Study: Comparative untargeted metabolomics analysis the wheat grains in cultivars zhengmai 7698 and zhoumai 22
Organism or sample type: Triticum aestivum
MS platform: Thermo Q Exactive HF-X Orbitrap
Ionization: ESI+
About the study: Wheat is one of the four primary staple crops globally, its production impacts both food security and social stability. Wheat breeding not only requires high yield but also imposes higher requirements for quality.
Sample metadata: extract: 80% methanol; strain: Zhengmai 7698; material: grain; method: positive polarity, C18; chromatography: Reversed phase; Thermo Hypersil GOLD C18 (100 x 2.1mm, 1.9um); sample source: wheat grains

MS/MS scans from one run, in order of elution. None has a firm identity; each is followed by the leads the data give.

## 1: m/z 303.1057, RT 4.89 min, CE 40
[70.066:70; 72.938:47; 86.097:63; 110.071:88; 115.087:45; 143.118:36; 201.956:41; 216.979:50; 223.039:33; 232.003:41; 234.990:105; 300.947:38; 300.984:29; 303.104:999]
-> Small ions: 115.087 C5H11N2O+, 110.071 C5H8N3+, 86.097 C5H12N+, 70.066 C4H8N+.

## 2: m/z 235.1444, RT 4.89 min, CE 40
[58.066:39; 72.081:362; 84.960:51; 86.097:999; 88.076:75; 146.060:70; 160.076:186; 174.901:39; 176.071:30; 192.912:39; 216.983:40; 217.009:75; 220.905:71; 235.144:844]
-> [M+H]+ of C13H18N2O2; a weak lead is CC(O)CNCCc1c[nH]c2ccc(O)cc12 or something close to it. The spectrum may be mixed.
Structure candidates for C13H18N2O2 [M+H]+, most likely first: 0.13 CC(O)CNCCc1c[nH]c2ccc(O)cc12; 0.13 CC(CO)NCCc1c[nH]c2ccc(O)cc12; 0.74 none of these
Peak assignments: 72.081: C4H10N+ loss of C9H9NO2; 86.097: C5H12N+ loss of C8H7NO2; 88.076: C4H10NO+ loss of C9H9NO; 146.060: C9H8NO+ loss of C4H11NO; 160.076: C10H10NO+ loss of C3H9NO; 235.144: precursor

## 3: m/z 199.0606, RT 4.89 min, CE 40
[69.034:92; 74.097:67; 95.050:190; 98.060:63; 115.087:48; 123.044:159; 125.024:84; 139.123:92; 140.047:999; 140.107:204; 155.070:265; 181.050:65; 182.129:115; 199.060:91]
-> [M+H]+ of C9H10O5, probably Syringic acid, COc1cc(C(=O)O)cc(OC)c1O. Likely class: Benzene and substituted derivatives.
Structure candidates for C9H10O5 [M+H]+, most likely first: 0.78 Syringic acid, COc1cc(C(=O)O)cc(OC)c1O; 0.22 none of these
Peak assignments: 69.034: C4H5O+ loss of C5H6O4; 95.050: C6H7O+ loss of C3H4O4; 123.044: C7H7O2+ loss of C2H4O3; 125.024: C6H5O3+ loss of C3H6O2; 140.047: C7H8O3+•; 155.070: C8H11O3+ loss of CO2; 181.050: C9H9O4+ loss of H2O; 199.060: precursor

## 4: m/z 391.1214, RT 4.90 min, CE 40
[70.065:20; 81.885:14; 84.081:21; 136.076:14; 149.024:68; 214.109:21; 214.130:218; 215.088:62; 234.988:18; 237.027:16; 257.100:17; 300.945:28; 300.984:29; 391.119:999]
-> Small ions: 84.081 C5H10N+, 70.065 C4H8N+.

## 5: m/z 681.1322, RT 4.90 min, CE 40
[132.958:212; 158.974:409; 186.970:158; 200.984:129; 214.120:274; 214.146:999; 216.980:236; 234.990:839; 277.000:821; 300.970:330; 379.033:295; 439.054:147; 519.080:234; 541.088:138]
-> Precursor loses C6H10O5 to 519.080.

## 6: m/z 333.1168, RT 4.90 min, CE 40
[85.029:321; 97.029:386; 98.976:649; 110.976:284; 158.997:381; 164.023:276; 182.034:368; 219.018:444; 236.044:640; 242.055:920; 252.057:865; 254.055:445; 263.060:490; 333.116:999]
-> Composition C12H22NaO9+; not identified further. A better scan would help confirm this. The spectrum may be mixed.

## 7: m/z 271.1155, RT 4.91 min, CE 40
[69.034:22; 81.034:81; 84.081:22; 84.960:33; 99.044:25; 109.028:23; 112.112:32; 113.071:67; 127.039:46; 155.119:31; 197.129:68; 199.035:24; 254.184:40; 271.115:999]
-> Small ions: 155.119 C8H15N2O+, 113.071 C5H9N2O+, 112.112 C7H14N+, 99.044 C5H7O2+, 84.081 C5H10N+, 81.034 C5H5O+, 69.034 C4H5O+.

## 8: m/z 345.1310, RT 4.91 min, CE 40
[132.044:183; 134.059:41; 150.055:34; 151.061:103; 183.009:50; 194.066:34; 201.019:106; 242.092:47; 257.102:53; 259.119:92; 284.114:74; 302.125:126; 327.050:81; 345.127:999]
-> Precursor loses HNCO to 302.125. The spectrum may be mixed.

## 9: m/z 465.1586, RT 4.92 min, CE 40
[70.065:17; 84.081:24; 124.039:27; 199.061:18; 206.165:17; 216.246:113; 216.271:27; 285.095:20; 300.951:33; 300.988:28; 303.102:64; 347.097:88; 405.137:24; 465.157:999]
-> Precursor loses C6H12O6 to 285.095. Small ions: 84.081 C5H10N+, 70.065 C4H8N+.

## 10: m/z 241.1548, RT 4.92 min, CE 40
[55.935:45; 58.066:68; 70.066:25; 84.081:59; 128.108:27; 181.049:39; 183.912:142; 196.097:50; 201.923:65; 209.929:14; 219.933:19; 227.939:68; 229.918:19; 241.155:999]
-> Ion formula probably C12H21N2O3+. The spectrum may be mixed.

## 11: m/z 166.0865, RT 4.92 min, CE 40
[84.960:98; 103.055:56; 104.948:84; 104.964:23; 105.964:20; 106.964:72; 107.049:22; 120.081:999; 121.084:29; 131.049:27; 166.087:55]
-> [M+H]+ of C9H11NO2, probably Phenylalanine, NC(Cc1ccccc1)C(=O)O.
Structure candidates for C9H11NO2 [M+H]+, most likely first: 0.80 Phenylalanine, NC(Cc1ccccc1)C(=O)O; 0.20 none of these
Peak assignments: 103.055: C8H7+ loss of CH5NO2; 120.081: C8H10N+ phenylalanine immonium; 166.087: precursor

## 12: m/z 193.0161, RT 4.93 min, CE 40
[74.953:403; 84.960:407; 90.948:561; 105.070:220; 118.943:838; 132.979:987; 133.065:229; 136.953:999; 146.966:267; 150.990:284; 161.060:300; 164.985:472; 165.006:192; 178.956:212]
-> Reads as inorganic or metal-containing ion. The spectrum may be mixed.

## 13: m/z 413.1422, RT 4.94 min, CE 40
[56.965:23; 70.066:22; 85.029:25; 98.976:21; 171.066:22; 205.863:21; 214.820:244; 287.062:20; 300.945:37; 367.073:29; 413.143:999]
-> Ion formula probably C15H21N6O8+. A better scan would help confirm this.

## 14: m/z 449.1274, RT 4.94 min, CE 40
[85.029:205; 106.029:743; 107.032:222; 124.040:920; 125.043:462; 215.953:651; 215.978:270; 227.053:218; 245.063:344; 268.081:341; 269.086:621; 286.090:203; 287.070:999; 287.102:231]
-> Small ions: 124.040 C6H6NO2+, 85.029 C4H5O2+. Candidate ion formulas, none certain: C17H22N4NaO9+ (84% of fragment height). The spectrum may be mixed.

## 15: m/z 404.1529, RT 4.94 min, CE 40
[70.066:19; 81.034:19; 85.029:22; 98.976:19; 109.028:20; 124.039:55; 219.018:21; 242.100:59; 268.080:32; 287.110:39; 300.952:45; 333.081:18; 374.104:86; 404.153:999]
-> Ion formula probably C15H27NNaO10+.
Peak assignments: 70.066: C4H8N+; 81.034: C5H5O+; 85.029: C4H5O2+; 109.028: C6H5O2+; 124.039: C6H6NO2+; 242.100: C9H17NNaO5+ loss of C6H10O5; 268.080: C10H15NNaO6+ loss of C5H12O4; 287.110: C11H20NaO7+ loss of C4H7NO3; 333.081: C11H18NaO10+ loss of C4H9N; 404.153: precursor

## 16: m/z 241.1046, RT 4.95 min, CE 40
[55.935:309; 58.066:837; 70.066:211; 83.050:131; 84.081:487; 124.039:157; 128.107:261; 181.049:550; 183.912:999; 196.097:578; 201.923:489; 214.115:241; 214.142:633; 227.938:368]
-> Small ions: 84.081 C5H10N+, 83.050 C5H7O+, 70.066 C4H8N+. The spectrum may be mixed.

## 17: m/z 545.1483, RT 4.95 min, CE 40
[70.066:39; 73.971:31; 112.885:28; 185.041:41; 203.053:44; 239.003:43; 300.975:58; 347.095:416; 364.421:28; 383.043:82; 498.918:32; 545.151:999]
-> C21H30NaO15+; most likely C21H30O15 as [M+Na]+. No structure assigned.
Peak assignments: 203.053: C6H12NaO6+; 239.003: C6H7O10+; 347.095: C12H20NaO10+ loss of C9H10O5; 383.043: C10H16NaO14+ loss of C11H14O; 545.151: precursor

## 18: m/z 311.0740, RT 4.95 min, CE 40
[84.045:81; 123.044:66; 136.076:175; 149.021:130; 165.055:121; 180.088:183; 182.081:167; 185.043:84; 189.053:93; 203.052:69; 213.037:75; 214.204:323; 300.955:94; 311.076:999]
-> Ion formula probably C12H16NaO8+. The spectrum may be mixed.

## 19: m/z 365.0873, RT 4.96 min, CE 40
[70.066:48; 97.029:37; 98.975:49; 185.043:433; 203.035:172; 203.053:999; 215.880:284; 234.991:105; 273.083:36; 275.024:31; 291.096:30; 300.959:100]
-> Ion formula probably C12H22NaO9S+. The spectrum may be mixed.
Peak assignments: 98.975: H3O4S+; 203.035: C6H12NaO4S+ loss of C6H10O5; 203.053: C6H12NaO6+ loss of C6H10O3S

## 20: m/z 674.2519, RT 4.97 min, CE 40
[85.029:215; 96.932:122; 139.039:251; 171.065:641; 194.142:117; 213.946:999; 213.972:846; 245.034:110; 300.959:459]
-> Composition C26H44NO19+; not identified further. A better scan would help confirm this.

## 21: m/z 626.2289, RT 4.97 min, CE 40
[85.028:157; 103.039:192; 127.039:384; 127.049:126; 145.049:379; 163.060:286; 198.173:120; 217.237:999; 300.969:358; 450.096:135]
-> Ion formula probably C25H40NO17+.
Structure candidates for C25H36O17 [M+NH4]+, most likely first: 0.10 O=C(C(=O)C(O)C(O)C(O)C(O)COC1OC(COC2OC(CO)C(O)C(O)C2O)C(O)C(O)C1O)c1ccccc1; 0.90 none of these
Peak assignments: 85.028: C4H5O2+; 103.039: C4H7O3+; 127.039: C6H7O3+; 145.049: C6H9O4+; 163.060: C6H11O5+; 300.969: C6H5O14+

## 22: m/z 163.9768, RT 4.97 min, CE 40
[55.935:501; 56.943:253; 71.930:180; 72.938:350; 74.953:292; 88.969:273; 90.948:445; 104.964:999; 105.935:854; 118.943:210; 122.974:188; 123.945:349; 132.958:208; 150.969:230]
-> Reads as inorganic or metal-containing ion.

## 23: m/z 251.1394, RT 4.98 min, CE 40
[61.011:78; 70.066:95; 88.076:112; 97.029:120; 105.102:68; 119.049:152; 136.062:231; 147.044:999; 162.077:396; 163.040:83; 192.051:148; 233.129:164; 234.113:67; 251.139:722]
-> C13H19N2O3+; most likely C13H18N2O3 as [M+H]+. No structure assigned.
Structure candidates for C13H18N2O3 [M+H]+, most likely first: 0.12 1-Coumaroyl-2-hydroxyputrescine, NCCC(O)CNC(=O)C=Cc1ccc(O)cc1; 0.04 NCCCCN(O)C(=O)C=Cc1ccc(O)cc1; 0.84 none of these
Peak assignments: 70.066: C4H8N+ loss of C9H11NO3; 88.076: C4H10NO+ loss of C9H9NO2; 97.029: C5H5O2+ loss of C8H14N2O; 105.102: C4H13N2O+ loss of C9H6O2; 119.049: C8H7O+ loss of C5H12N2O2; 147.044: C9H7O2+ loss of C4H12N2O; 163.040: C9H7O3+ loss of C4H12N2; 233.129: C13H17N2O2+ loss of H2O; 234.113: C13H16NO3+ loss of NH3; 251.139: precursor

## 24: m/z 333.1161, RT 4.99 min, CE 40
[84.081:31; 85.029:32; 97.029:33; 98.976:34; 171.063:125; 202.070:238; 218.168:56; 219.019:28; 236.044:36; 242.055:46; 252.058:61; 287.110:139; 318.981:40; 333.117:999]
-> Precursor loses CH2O2 to 287.110, C6H10O5 to 171.063. Small ions: 97.029 C5H5O2+, 85.029 C4H5O2+, 84.081 C5H10N+.

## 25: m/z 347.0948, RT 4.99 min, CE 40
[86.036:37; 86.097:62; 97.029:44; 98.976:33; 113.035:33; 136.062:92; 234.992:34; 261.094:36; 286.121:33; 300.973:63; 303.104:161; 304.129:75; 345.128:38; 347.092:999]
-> Precursor loses C3H2O3 to 261.094. Small ions: 136.062 C5H6N5+, 113.035 C4H5N2O2+, 86.097 C5H12N+.

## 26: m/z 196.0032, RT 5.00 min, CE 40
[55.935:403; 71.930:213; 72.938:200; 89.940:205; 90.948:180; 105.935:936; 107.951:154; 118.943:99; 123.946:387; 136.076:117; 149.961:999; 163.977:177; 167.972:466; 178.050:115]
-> Reads as inorganic or metal-containing ion.

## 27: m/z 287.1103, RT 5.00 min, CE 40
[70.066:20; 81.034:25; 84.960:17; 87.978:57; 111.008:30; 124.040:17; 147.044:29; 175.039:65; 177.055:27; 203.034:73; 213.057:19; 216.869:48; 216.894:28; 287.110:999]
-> Small ions: 124.040 C6H6NO2+, 81.034 C5H5O+, 70.066 C4H8N+.

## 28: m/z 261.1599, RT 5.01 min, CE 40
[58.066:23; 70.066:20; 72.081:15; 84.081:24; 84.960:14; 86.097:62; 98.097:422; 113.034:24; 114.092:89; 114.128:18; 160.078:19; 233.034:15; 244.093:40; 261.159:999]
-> Ion formula probably C15H21N2O2+. A better scan would help confirm this.
Peak assignments: 58.066: C3H8N+; 70.066: C4H8N+ loss of C11H13NO2; 84.081: C5H10N+ loss of C10H11NO2; 86.097: C5H12N+ loss of C10H9NO2; 98.097: C6H12N+ loss of C9H9NO2; 113.034: C4H5N2O2+ loss of C11H16; 114.092: C6H12NO+ loss of C9H9NO; 114.128: C7H16N+ loss of C8H5NO2; 261.159: precursor

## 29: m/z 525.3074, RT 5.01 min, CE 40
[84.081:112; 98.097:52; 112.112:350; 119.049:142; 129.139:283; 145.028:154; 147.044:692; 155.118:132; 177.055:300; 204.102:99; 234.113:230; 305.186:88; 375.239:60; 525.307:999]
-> [M+H]+ of C29H40N4O5; a weak lead is COc1cc(C=CC(=O)N(CCCNCCCCNCCCN)C(=O)C=Cc2ccc(O)cc2)ccc1O or something close to it.
Structure candidates for C29H40N4O5 [M+H]+, most likely first: 0.35 COc1cc(C=CC(=O)N(CCCNCCCCNCCCN)C(=O)C=Cc2ccc(O)cc2)ccc1O; 0.65 none of these
Peak assignments: 84.081: C5H10N+; 98.097: C6H12N+; 112.112: C7H14N+; 119.049: C8H7O+; 129.139: C7H17N2+; 145.028: C9H5O2+; 147.044: C9H7O2+; 155.118: C8H15N2O+; 177.055: C10H9O3+; 204.102: C12H14NO2+; 234.113: C13H16NO3+; 305.186: C17H25N2O3+; 375.239: C20H31N4O3+ loss of C9H10O2; 525.307: precursor
